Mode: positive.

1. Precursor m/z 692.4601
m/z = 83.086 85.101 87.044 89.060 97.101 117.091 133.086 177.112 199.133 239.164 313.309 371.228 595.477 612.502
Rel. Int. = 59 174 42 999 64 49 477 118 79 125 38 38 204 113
label = [C6H11+] [C6H13+] [C4H7O2+] [C4H9O2+] [C7H13+] [C6H13O2+] [C6H13O3+] [C8H17O4+] [C11H19O3+] [C14H23O3+] - - - -
What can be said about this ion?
Tentative composition C35H66NO12+. The call may need more than this one scan. (p = 0.56). Eluted at 7.7 min.
Structure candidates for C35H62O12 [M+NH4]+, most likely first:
  CCCCCCCCc1ccc(OCCOCCOCCOCCOCCOCCOCCOCCOCCOCCC(=O)O)cc1: 10%
  CCCCCCCCc1ccc(OCCOCCOCCOCCOCCOCCOCCOCCOCCOCC(=O)OC)cc1: 3%
  other: 87%

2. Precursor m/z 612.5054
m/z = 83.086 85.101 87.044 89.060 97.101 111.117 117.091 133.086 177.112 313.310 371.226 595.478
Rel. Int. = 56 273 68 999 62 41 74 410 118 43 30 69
label = [C6H11+] [C6H13+] [C4H7O2+] - [C7H13+] [C8H15+] [C6H13O2+] - - [C20H41O2+] - [C32H67O9+ loss of NH3]
Annotation?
[M+NH4]+ of C32H66O9; a weak lead is CCCCCCCCCCCCCCCCOCCOCCOCCOCCOCCOCCOCCOCCO or something close to it. Class: Organooxygen compounds. (p = 0.54). Eluted at 7.7 min.
Structure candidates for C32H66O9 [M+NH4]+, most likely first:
  CCCCCCCCCCCCCCCCOCCOCCOCCOCCOCCOCCOCCOCCO: 54%
  other: 46%

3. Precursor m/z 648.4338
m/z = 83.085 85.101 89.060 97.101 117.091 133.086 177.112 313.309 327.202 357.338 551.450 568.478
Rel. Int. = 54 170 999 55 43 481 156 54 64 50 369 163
label = [C6H11+] [C6H13+] [C4H9O2+] [C7H13+] [C6H13O2+] [C6H13O3+] [C8H17O4+] [C20H41O2+] [C14H31O8+] - [C30H63O8+ loss of H3NO3S] -
Which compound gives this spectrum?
C30H66NO11S+; most likely C30H62O11S as [M+NH4]+. No structure assigned. (p = 0.78). Eluted at 7.7 min.
Structure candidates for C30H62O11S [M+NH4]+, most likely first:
  CCCCCCCCCCCCCCCCOCCOCCOCCOCCOCCOCCOCCOS(=O)(=O)O: 50%
  other: 50%

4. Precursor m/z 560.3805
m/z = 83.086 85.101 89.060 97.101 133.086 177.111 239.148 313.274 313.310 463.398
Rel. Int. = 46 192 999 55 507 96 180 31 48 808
label = [C6H11+] [C6H13+] [C4H9O2+] [C7H13+] [C6H13O3+] [C8H17O4+] [C10H23O6+] - [C20H41O2+] [C26H55O6+ loss of H3NO3S]
Identity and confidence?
[M+NH4]+ of C26H54O9S; a weak lead is CCCCCCCCCCCCCCCCOCCOCCOCCOCCOCCOS(=O)(=O)O or something close to it. Class: Organic sulfuric acids and derivatives. (p = 0.53). Eluted at 7.8 min.
Structure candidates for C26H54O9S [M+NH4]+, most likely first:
  CCCCCCCCCCCCCCCCOCCOCCOCCOCCOCCOS(=O)(=O)O: 53%
  CCCCCCCCC(CCCCCC)COCCOCCOCCOCCOCCOS(=O)(=O)O: 5%
  other: 42%

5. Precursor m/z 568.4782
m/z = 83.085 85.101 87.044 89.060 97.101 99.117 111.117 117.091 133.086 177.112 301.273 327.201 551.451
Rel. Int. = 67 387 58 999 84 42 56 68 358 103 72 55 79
label = [C6H11+] [C6H13+] [C4H7O2+] - [C7H13+] [C7H15+] [C8H15+] [C6H13O2+] - - [C18H37O3+] [C14H31O8+] [C30H63O8+ loss of NH3]
Best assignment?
[M+NH4]+ of C30H62O8; a weak lead is CCCCCCCCCCCCCCCCOCCOCCOCCOCCOCCOCCOCCO or something close to it. (p = 0.69). Eluted at 7.6 min.
Structure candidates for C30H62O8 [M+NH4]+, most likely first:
  CCCCCCCCCCCCCCCCOCCOCCOCCOCCOCCOCCOCCO: 69%
  other: 31%

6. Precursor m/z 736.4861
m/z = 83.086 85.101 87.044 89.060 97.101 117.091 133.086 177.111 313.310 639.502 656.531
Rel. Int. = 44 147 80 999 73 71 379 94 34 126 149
label = [C6H11+] [C6H13+] [C4H7O2+] [C4H9O2+] [C7H13+] [C6H13O2+] [C6H13O3+] [C8H17O4+] - [C34H71O10+ loss of H3NO3S] -
Best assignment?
[M+NH4]+ of C34H70O13S; a weak lead is CCCCCCCCCCCCCCCCOCCOCCOCCOCCOCCOCCOCCOCCOCCOS(=O)(=O)O or something close to it. (p = 0.54). Eluted at 7.8 min.
Structure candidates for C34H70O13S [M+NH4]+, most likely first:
  CCCCCCCCCCCCCCCCOCCOCCOCCOCCOCCOCCOCCOCCOCCOS(=O)(=O)O: 54%
  other: 46%

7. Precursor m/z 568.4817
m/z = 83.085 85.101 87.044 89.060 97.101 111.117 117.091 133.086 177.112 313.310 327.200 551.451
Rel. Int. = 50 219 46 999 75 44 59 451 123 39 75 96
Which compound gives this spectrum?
Small ions: 133.086 C6H13O3+, 117.091 C6H13O2+, 97.101 C7H13+, 89.060 C4H9O2+, 85.101 C6H13+, 83.085 C6H11+. Eluted at 7.7 min.

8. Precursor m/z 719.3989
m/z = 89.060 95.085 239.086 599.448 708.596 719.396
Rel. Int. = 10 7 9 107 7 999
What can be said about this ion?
Small ions: 95.085 C7H11+, 89.060 C4H9O2+. Eluted at 7.7 min.

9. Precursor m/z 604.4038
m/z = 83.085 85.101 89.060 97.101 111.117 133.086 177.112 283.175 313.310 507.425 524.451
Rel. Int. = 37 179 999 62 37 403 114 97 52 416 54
label = - [C6H13+] [C4H9O2+] [C7H13+] - [C6H13O3+] [C8H17O4+] [C12H27O7+] [C20H41O2+] - -
What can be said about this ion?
Tentative composition C31H58NO10+. Eluted at 7.6 min.

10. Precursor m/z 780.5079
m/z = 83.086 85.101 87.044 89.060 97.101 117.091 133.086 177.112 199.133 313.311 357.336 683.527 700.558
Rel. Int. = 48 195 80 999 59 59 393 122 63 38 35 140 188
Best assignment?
Small ions: 133.086 C6H13O3+, 117.091 C6H13O2+, 97.101 C7H13+, 89.060 C4H9O2+, 87.044 C4H7O2+, 85.101 C6H13+. Eluted at 7.7 min.

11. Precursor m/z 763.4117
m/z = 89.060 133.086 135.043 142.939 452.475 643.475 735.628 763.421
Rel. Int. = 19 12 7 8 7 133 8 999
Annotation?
Small ions: 133.086 C6H13O3+, 89.060 C4H9O2+. Eluted at 7.6 min.

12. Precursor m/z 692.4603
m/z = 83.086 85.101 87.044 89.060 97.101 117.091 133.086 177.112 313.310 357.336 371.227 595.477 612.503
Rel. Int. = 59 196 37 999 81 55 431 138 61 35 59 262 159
label = [C6H11+] [C6H13+] - [C4H9O2+] [C7H13+] [C6H13O2+] [C6H13O3+] [C8H17O4+] [C20H41O2+] - [C16H35O9+] - -
Best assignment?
Tentative composition C35H66NO12+. The call may need more than this one scan. (p = 0.50). Eluted at 7.6 min.
Structure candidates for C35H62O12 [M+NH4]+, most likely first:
  CCCCCCCCc1ccc(OCCOCCOCCOCCOCCOCCOCCOCCOCCOCCC(=O)O)cc1: 8%
  CCCCCCCCc1ccc(OCCOCCOCCOCCOCCOCCOCCOCCOCCOCC(=O)OC)cc1: 3%
  other: 89%

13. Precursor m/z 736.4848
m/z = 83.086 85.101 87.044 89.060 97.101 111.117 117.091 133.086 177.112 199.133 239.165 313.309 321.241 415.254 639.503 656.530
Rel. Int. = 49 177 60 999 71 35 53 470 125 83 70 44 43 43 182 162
label = [C6H11+] [C6H13+] [C4H7O2+] [C4H9O2+] [C7H13+] - [C6H13O2+] [C6H13O3+] [C8H17O4+] [C11H19O3+] - [C20H41O2+] [C20H33O3+] [C18H39O10+] [C34H71O10+ loss of H3NO3S] -
Which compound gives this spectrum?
[M+NH4]+ of C34H70O13S; a weak lead is CCCCCCCCCCCCCCCCOCCOCCOCCOCCOCCOCCOCCOCCOCCOS(=O)(=O)O or something close to it. (p = 0.53). Eluted at 7.7 min.
Structure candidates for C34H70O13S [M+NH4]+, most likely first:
  CCCCCCCCCCCCCCCCOCCOCCOCCOCCOCCOCCOCCOCCOCCOS(=O)(=O)O: 53%
  other: 47%

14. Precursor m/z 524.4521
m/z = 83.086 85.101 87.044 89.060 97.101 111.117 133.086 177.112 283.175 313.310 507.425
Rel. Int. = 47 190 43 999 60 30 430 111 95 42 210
label = [C6H11+] [C6H13+] [C4H7O2+] - [C7H13+] - - - [C12H27O7+] - [C28H59O7+ loss of NH3]
What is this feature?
[M+NH4]+ of C28H58O7; a weak lead is CCCCCCCCCCCCCCCCOCCOCCOCCOCCOCCOCCO or something close to it. Class: Organooxygen compounds. (p = 0.57). Eluted at 7.6 min.
Structure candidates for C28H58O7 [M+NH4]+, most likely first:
  CCCCCCCCCCCCCCCCOCCOCCOCCOCCOCCOCCO: 57%
  other: 43%

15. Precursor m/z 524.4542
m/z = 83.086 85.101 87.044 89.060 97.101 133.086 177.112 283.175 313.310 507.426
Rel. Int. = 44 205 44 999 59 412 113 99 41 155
label = [C6H11+] [C6H13+] [C4H7O2+] - [C7H13+] - - [C12H27O7+] - [C28H59O7+ loss of NH3]
What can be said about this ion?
[M+NH4]+ of C28H58O7; a weak lead is CCCCCCCCCCCCCCCCOCCOCCOCCOCCOCCOCCO or something close to it. Class: Organooxygen compounds. (p = 0.57). Eluted at 7.6 min.
Structure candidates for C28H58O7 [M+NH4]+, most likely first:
  CCCCCCCCCCCCCCCCOCCOCCOCCOCCOCCOCCO: 57%
  other: 43%

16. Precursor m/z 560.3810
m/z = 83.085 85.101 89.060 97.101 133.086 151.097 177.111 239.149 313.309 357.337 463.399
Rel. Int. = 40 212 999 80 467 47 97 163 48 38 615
label = [C6H11+] [C6H13+] [C4H9O2+] [C7H13+] [C6H13O3+] [C6H15O4+] [C8H17O4+] [C10H23O6+] [C20H41O2+] - [C26H55O6+ loss of H3NO3S]
Which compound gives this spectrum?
[M+NH4]+ of C26H54O9S; a weak lead is CCCCCCCCCCCCCCCCOCCOCCOCCOCCOCCOS(=O)(=O)O or something close to it. Class: Organic sulfuric acids and derivatives. (p = 0.53). Eluted at 7.6 min.
Structure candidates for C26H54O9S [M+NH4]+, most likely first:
  CCCCCCCCCCCCCCCCOCCOCCOCCOCCOCCOS(=O)(=O)O: 53%
  CCCCCCCCC(CCCCCC)COCCOCCOCCOCCOCCOS(=O)(=O)O: 5%
  other: 42%

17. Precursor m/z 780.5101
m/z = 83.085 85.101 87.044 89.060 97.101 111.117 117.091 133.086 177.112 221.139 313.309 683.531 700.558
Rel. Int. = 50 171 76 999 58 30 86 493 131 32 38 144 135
label = [C6H11+] [C6H13+] [C4H7O2+] [C4H9O2+] [C7H13+] - [C6H13O2+] [C6H13O3+] [C8H17O4+] - - [C36H75O11+ loss of H3NO3S] -
Annotation?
C36H78NO14S+; most likely C36H74O14S as [M+NH4]+. No structure assigned. (p = 0.71). Eluted at 7.7 min.
Structure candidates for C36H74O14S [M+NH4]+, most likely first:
  CCCCCCCCCCCCCCCCOCCOCCOCCOCCOCCOCCOCCOCCOCCOCCOS(=O)(=O)O: 49%
  other: 51%

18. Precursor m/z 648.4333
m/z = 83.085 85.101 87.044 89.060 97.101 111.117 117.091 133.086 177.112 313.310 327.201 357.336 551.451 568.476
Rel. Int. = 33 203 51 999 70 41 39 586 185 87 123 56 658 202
label = - [C6H13+] [C4H7O2+] [C4H9O2+] [C7H13+] [C8H15+] - [C6H13O3+] [C8H17O4+] [C20H41O2+] [C14H31O8+] [C22H45O3+] [C30H63O8+ loss of H3NO3S] -
Which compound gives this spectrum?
C30H66NO11S+; most likely C30H62O11S as [M+NH4]+. No structure assigned. (p = 0.78). Eluted at 7.6 min.
Structure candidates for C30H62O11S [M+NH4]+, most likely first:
  CCCCCCCCCCCCCCCCOCCOCCOCCOCCOCCOCCOCCOS(=O)(=O)O: 50%
  other: 50%

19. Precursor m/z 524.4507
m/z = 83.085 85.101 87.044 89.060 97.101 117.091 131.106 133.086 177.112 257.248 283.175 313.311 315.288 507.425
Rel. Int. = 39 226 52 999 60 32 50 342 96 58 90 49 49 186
label = - [C6H13+] [C4H7O2+] - [C7H13+] - [C7H15O2+] - - [C16H33O2+] [C12H27O7+] - - [C28H59O7+ loss of NH3]
What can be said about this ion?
[M+NH4]+ of C28H58O7; a weak lead is CCCCCCCCCCCCCCCCOCCOCCOCCOCCOCCOCCO or something close to it. (p = 0.56). Eluted at 7.7 min.
Structure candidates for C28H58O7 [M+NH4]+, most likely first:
  CCCCCCCCCCCCCCCCOCCOCCOCCOCCOCCOCCO: 56%
  other: 44%

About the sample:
Organism listed for the study: Homo sapiens
MS platform: Q Exactive
Material: surface swab
Setting: house
Extract: ethanol
Data set: Homechem LCMS data
MassIVE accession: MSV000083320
